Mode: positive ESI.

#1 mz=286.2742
55.055=100 C4H7+
69.070=94 C5H9+
268.300=78
57.070=55 C4H9+
83.086=40 C6H11+
58.066=35 C3H8N+
97.101=23 C7H13+
71.086=21 C5H11+
85.101=7 C6H13+
59.049=5 C3H7O+
C17H36NO2+; most likely C17H35NO2 as [M+H]+. No structure assigned. RT 276 s.

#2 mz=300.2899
282.315=100
89.060=84
69.070=71 C5H9+
55.055=61 C4H7+
57.070=53 C4H9+
83.085=43 C6H11+
71.086=25 C5H11+
58.065=22 C3H8N+
97.101=18 C7H13+
133.086=5
Composition C18H38NO2+; not identified further. RT 278 s.

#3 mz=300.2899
282.315=100
69.070=83 C5H9+
55.055=67 C4H7+
89.060=53
57.070=47 C4H9+
83.085=39 C6H11+
58.066=33 C3H8N+
97.101=26 C7H13+
71.086=22 C5H11+
85.101=9 C6H13+
Composition C18H38NO2+; not identified further. RT 279 s.

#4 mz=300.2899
282.315=100
69.070=64 C5H9+
55.055=58 C4H7+
57.070=44 C4H9+
83.085=32 C6H11+
89.060=31
58.065=24 C3H8N+
71.086=20 C5H11+
97.101=19 C7H13+
85.101=6 C6H13+
Composition C18H38NO2+; not identified further. RT 281 s.

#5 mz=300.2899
282.315=100
69.070=78 C5H9+
55.055=67 C4H7+
57.070=54 C4H9+
83.085=38 C6H11+
58.065=31 C3H8N+
89.060=25
71.086=25 C5H11+
97.101=24 C7H13+
85.101=9 C6H13+
Composition C18H38NO2+; not identified further. RT 283 s.

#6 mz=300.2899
282.315=100
69.070=72 C5H9+
55.055=67 C4H7+
57.070=48 C4H9+
83.085=34 C6H11+
58.065=27 C3H8N+
71.086=24 C5H11+
97.101=21 C7H13+
89.060=15
85.101=9 C6H13+
Composition C18H38NO2+; not identified further. RT 285 s.

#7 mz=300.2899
282.315=100
69.070=74 C5H9+
55.055=65 C4H7+
57.070=45 C4H9+
83.085=33 C6H11+
58.065=26 C3H8N+
97.101=19 C7H13+
71.086=19 C5H11+
85.101=10 C6H13+
89.060=7
Composition C18H38NO2+; not identified further. RT 287 s.

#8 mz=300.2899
282.315=100
69.070=84 C5H9+
55.055=71 C4H7+
57.070=49 C4H9+
83.085=33 C6H11+
58.065=28 C3H8N+
71.086=24 C5H11+
97.101=24 C7H13+
85.101=10 C6H13+
89.060=8
Composition C18H38NO2+; not identified further. RT 288 s.

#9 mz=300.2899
282.315=100
69.070=71 C5H9+
55.055=65 C4H7+
57.070=44 C4H9+
83.085=34 C6H11+
58.065=30 C3H8N+
97.101=22 C7H13+
71.086=20 C5H11+
89.060=15
85.101=7 C6H13+
Composition C18H38NO2+; not identified further. RT 291 s.

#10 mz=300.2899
282.315=100
69.070=79 C5H9+
55.055=72 C4H7+
57.070=55 C4H9+
89.060=42
83.085=36 C6H11+
58.065=33 C3H8N+
97.101=23 C7H13+
71.086=22 C5H11+
85.101=8 C6H13+
Composition C18H38NO2+; not identified further. RT 292 s.

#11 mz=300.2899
282.315=100
69.070=98 C5H9+
89.060=96
55.055=72 C4H7+
57.070=52 C4H9+
83.086=38 C6H11+
58.066=36 C3H8N+
71.086=23 C5H11+
97.101=22 C7H13+
85.101=6 C6H13+
Composition C18H38NO2+; not identified further. RT 294 s.

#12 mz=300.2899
89.060=100
57.070=12 C4H9+
62.060=11 C2H8NO+
133.086=11
69.070=5 C5H9+
71.085=4
83.085=4
95.085=4
55.055=3
188.930=3
C18H38NO2+; most likely C18H37NO2 as [M+H]+. No structure assigned. RT 306 s.
Candidates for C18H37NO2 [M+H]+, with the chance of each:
  Palmitoylethanolamide, CCCCCCCCCCCCCCCC(=O)NCCO: 25%
  other: 75%

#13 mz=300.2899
89.060=100
62.060=21 C2H8NO+
57.070=12 C4H9+
71.086=10 C5H11+
55.055=6 C4H7+
69.070=6 C5H9+
83.085=5 C6H11+
95.085=3
133.086=3
81.070=3
C18H38NO2+; most likely C18H37NO2 as [M+H]+. No structure assigned. RT 308 s.
Candidates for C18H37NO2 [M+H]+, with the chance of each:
  Palmitoylethanolamide, CCCCCCCCCCCCCCCC(=O)NCCO: 25%
  other: 75%

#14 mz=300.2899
89.060=100
62.060=31 C2H8NO+
57.070=20 C4H9+
71.085=10 C5H11+
69.070=7 C5H9+
55.055=5 C4H7+
85.101=5 C6H13+
133.086=5
67.054=4 C5H7+
58.065=4
C18H38NO2+; most likely C18H37NO2 as [M+H]+. No structure assigned. RT 309 s.
Candidates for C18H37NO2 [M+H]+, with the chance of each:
  Palmitoylethanolamide, CCCCCCCCCCCCCCCC(=O)NCCO: 25%
  other: 75%

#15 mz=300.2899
89.060=100
62.060=37 C2H8NO+
57.070=17 C4H9+
71.086=6 C5H11+
69.070=5 C5H9+
95.085=4 C7H11+
133.086=4
55.055=4 C4H7+
67.054=4
81.070=4
C18H38NO2+; most likely C18H37NO2 as [M+H]+. No structure assigned. RT 310 s.
Candidates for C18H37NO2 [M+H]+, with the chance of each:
  Palmitoylethanolamide, CCCCCCCCCCCCCCCC(=O)NCCO: 25%
  other: 75%

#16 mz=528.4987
510.488=100 C32H64NO3+
242.247=66 C15H32NO+
60.045=52 C2H6NO+
492.477=44 C32H62NO2+
224.237=41 C15H30N+
81.070=28 C6H9+
83.086=25 C6H11+
95.086=23 C7H11+
270.278=21 C17H36NO+
69.070=20 C5H9+
Probably Cer 32:0;O3, C32H65NO4, as [M+H]+. RT 459 s.

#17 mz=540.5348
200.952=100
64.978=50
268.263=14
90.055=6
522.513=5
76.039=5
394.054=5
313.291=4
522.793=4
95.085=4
Reads as inorganic or metal-containing ion. This scan alone may not settle the call. RT 481 s.

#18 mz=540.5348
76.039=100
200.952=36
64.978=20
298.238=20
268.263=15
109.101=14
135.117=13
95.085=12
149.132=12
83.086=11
Reads as inorganic or metal-containing ion. This scan alone may not settle the call. RT 484 s.

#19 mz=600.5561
278.284=100 C19H36N+
582.546=95 C36H72NO4+
564.535=74 C36H70NO3+
296.294=29 C19H38NO+
60.045=19 C2H6NO+
356.314=14
546.524=14 C36H68NO2+
266.284=9 C18H36N+
59.061=9
90.055=8 C3H8NO2+
Probably Cer 36:0;O4, C36H73NO5, as [M+H]+. RT 488 s.

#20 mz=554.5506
90.055=100 C3H8NO2+
268.263=85 C17H34NO+
214.968=67
200.952=51
64.978=45
83.086=10 C6H11+
282.279=10 C18H36NO+
313.179=9
538.110=8
286.274=8 C17H36NO2+
Ion formula probably C35H72NO3+. RT 494 s.

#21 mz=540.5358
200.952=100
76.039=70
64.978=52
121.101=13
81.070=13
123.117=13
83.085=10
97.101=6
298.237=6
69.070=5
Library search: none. No confident formula. Low-mass fragments fit 123.117 C9H15+, 121.101 C9H13+, 97.101 C7H13+, 83.085 C6H11+, 81.070 C6H9+, 76.039 C2H6NO2+, 69.070 C5H9+. RT 495 s.

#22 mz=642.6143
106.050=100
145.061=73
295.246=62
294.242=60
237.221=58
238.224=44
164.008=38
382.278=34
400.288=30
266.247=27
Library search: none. No confident formula. Low-mass fragments fit 145.061 C5H9N2O3+, 106.050 C3H8NO3+. RT 495 s.

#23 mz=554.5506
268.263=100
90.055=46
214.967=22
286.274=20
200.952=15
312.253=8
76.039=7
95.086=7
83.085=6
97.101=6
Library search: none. Formula candidates: C35H72NO3+ (63% of fragment height). Low-mass fragments fit 97.101 C7H13+, 95.086 C7H11+, 90.055 C3H8NO2+, 83.085 C6H11+, 76.039 C2H6NO2+. RT 498 s.

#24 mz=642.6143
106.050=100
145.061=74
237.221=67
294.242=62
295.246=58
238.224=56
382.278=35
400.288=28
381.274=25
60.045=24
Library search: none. No confident formula. Low-mass fragments fit 145.061 C5H9N2O3+, 106.050 C3H8NO3+, 60.045 C2H6NO+. RT 498 s.

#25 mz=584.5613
106.050=100 C3H8NO3+
60.045=41 C2H6NO+
88.039=16 C3H6NO2+
342.264=15
237.221=9 C16H29O+
130.050=8 C5H8NO3+
324.253=6
97.101=6 C7H13+
84.044=5 C4H6NO+
121.101=4 C9H13+
Probably Cer 36:0;O3, C36H73NO4, as [M+H]+. This scan alone may not settle the call. RT 500 s.

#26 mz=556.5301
538.519=100 C34H68NO3+
284.294=56 C18H38NO+
60.045=43 C2H6NO+
520.509=36 C34H66NO2+
266.284=31 C18H36N+
270.279=21 C17H36NO+
81.070=19 C6H9+
97.101=16 C7H13+
95.085=15 C7H11+
254.248=12 C16H32NO+
Probably Cer 34:0;O3, C34H69NO4, as [M+H]+. RT 500 s.

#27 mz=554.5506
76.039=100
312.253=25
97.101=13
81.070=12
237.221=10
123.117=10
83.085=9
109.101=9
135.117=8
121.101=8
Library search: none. Formula candidates: C35H72NO3+ (89% of fragment height). If right, neutral C35H71NO3, [M+H]+. Under C35H72NO3+: fragment formulas: 237.221 C16H29O+, 135.117 C10H15+, 123.117 C9H15+, 121.101 C9H13+, 109.101 C8H13+, 97.101 C7H13+, 83.085 C6H11+, 81.070 C6H9+, 76.039 C2H6NO2+. RT 501 s.

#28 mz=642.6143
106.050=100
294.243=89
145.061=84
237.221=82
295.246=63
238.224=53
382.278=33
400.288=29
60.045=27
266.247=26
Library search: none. No confident formula. Low-mass fragments fit 145.061 C5H9N2O3+, 106.050 C3H8NO3+, 60.045 C2H6NO+. RT 502 s.

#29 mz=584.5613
106.050=100 C3H8NO3+
60.045=44 C2H6NO+
342.263=18
88.039=16 C3H6NO2+
237.221=13 C16H29O+
130.050=8 C5H8NO3+
97.101=8 C7H13+
566.551=6 C36H72NO3+
83.085=6 C6H11+
324.253=5
C36H74NO4+; most likely C36H73NO4 as [M+H]+. No structure assigned. This scan alone may not settle the call. RT 503 s.

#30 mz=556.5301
538.519=100 C34H68NO3+
76.039=72 C2H6NO2+
60.045=49 C2H6NO+
520.509=44 C34H66NO2+
284.294=41 C18H38NO+
270.279=39 C17H36NO+
81.070=26 C6H9+
266.283=26 C18H36N+
95.085=22 C7H11+
83.086=17 C6H11+
C34H70NO4+; most likely C34H69NO4 as [M+H]+. No structure assigned. RT 503 s.

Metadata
Organism listed for the study: Bacteroidetes
Acquired on: Q Exactive
Preparation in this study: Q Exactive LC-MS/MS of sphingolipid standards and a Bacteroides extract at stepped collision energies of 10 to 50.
Sample metadata: genotype: wild type; method: MS/MS collision energy 30
Data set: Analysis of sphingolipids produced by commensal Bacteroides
